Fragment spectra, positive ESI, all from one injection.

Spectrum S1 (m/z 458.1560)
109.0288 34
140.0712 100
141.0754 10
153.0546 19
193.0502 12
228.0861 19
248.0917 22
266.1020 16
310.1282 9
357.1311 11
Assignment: Candidate ion formulas, none certain: C22H24N3O8+ (score 0.10, explains 88%). Small ions: 140.0712 C7H10NO2+, 109.0288 C6H5O2+. Eluted at 2.4 min.

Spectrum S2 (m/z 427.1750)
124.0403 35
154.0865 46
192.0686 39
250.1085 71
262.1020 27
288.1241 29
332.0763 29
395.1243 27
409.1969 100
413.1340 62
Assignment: Small ions: 154.0865 C8H12NO2+, 124.0403 C6H6NO2+. Eluted at 2.4 min.

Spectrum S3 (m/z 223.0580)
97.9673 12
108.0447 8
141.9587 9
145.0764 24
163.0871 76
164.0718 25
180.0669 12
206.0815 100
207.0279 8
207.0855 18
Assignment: Unassigned. Eluted at 2.2 min.

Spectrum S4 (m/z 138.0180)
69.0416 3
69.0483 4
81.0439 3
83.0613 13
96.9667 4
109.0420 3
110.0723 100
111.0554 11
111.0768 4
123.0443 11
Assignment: Unassigned. Eluted at 2.3 min.

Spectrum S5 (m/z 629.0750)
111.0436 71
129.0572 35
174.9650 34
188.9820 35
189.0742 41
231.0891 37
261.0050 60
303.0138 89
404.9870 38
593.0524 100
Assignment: Mass differences fit 2 H2O to 593.0524. Eluted at 1.9 min.

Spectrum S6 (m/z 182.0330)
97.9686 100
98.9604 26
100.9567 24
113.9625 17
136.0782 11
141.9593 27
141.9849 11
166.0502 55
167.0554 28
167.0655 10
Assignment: Likely inorganic or metal-containing ion. Eluted at 2.2 min.

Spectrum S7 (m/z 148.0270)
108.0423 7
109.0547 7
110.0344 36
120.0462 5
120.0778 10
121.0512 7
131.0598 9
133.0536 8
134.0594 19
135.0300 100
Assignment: Unassigned. Eluted at 2.0 min.

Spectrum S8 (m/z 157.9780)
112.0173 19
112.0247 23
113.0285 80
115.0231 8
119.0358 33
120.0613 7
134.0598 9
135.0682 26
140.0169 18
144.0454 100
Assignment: Unassigned. Eluted at 1.7 min.

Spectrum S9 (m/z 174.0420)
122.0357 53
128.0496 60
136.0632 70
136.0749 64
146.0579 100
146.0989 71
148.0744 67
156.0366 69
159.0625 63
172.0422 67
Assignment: Small ions: 128.0496 C9H6N+. Eluted at 1.8 min.

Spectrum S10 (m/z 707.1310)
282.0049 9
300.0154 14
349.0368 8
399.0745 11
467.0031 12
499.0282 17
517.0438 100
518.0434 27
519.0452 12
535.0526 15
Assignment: Candidate ion formulas, none certain: C21H32N4O21P+ (score 0.20, explains 100%). Eluted at 1.9 min.

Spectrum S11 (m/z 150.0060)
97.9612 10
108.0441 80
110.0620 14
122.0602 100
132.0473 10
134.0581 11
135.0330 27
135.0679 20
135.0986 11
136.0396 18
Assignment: Unassigned. Eluted at 1.6 min.

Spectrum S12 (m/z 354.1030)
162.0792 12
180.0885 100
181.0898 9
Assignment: No annotation. Eluted at 2.0 min.

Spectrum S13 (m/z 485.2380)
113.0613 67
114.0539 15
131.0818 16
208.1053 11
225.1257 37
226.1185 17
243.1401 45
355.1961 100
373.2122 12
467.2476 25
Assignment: Small ions: 131.0818 C5H11N2O2+. Eluted at 2.3 min.

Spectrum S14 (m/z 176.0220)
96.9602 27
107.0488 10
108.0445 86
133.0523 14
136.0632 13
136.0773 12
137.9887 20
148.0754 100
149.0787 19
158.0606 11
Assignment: Unknown. Eluted at 2.2 min.

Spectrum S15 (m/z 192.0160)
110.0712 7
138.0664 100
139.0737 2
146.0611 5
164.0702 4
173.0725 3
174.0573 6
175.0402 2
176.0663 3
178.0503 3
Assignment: No confident match or formula. Eluted at 1.9 min.

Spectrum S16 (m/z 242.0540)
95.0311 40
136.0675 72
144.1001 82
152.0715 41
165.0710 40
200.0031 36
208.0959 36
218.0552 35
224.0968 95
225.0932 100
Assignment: Unassigned. Eluted at 1.7 min.

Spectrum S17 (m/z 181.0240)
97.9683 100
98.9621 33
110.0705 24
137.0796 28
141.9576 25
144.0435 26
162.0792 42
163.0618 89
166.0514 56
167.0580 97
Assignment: No annotation. Eluted at 1.9 min.

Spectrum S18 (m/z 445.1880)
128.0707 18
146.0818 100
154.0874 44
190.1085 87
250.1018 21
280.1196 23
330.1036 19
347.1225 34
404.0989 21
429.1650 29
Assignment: Small ions: 146.0818 C6H12NO3+, 128.0707 C6H10NO2+. Eluted at 2.3 min.

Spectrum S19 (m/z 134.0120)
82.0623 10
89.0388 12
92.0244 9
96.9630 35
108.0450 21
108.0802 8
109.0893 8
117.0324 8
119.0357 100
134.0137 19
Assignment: No annotation. Eluted at 2.0 min.

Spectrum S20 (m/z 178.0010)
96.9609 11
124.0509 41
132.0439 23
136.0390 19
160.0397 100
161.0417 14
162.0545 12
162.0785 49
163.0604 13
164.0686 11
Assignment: No confident match or formula. Eluted at 2.0 min.

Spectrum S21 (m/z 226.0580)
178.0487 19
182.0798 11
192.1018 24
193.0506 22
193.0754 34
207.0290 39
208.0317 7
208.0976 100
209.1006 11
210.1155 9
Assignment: No annotation. Eluted at 1.9 min.

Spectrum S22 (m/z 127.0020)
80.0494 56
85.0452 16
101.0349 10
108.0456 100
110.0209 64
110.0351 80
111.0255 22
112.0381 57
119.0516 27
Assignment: Not annotated. Eluted at 1.8 min.

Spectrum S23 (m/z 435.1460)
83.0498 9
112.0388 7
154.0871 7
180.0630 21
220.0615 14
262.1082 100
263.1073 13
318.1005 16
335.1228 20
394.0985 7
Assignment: Small ions: 154.0871 C8H12NO2+, 112.0388 C5H6NO2+, 83.0498 C5H7O+. Eluted at 2.1 min.

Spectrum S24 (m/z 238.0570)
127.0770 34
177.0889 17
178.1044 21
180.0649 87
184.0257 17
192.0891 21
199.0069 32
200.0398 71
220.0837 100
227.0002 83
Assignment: Mass differences fit 3 H2O to 184.0257. Eluted at 1.9 min.

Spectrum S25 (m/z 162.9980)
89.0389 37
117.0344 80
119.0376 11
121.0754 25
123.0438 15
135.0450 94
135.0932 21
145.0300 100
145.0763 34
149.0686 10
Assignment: Unassigned. Eluted at 2.2 min.

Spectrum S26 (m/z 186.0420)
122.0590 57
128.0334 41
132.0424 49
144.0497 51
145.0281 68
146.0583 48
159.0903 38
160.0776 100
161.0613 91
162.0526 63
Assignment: Unassigned. Eluted at 2.2 min.

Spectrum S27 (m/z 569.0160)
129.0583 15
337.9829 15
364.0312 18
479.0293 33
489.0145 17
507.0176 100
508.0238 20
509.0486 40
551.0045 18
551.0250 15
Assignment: Candidate ion formulas, none certain: C18H15F2N2O15S+ (score 0.30, explains 87%). Mass differences fit H2O to 551.0045. Eluted at 1.8 min.

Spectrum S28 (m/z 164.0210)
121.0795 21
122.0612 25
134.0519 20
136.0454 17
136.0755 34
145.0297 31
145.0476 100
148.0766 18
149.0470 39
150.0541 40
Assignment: Unassigned. Eluted at 1.7 min.

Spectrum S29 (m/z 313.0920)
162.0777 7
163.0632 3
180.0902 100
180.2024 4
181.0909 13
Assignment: Candidate ion formulas, none certain: C13H12F3N4O2+ (score 0.18, explains 71%). Small ions: 162.0777 C7H8N5+. Eluted at 1.8 min.

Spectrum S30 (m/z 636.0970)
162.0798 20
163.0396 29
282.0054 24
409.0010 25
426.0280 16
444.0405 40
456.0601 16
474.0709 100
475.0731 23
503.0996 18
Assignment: Not annotated. Eluted at 2.3 min.

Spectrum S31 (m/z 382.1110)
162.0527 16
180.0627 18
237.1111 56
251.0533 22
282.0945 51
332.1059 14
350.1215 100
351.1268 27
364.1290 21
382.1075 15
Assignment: Candidate ion formulas, none certain: C13H24N3O6S2+ (score 0.16, explains 59%). Eluted at 2.2 min.

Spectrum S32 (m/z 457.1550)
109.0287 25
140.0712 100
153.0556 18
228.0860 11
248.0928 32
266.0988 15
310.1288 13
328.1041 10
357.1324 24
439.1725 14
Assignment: Candidate ion formulas, none certain: C22H25N4O5S+ (score 0.24, explains 81%). Small ions: 153.0556 C8H9O3+, 140.0712 C7H10NO2+, 109.0287 C6H5O2+. Eluted at 2.2 min.

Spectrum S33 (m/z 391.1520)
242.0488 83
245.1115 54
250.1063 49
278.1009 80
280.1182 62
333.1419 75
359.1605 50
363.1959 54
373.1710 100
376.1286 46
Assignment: Not annotated. Eluted at 2.3 min.

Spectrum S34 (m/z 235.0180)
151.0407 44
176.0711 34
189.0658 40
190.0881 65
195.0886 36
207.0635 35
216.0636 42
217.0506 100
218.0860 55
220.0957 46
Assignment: No annotation. Eluted at 2.1 min.

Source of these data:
Mass spectrometer: Xevo TQ MS
Sample metadata: run type: pooled QC
Project: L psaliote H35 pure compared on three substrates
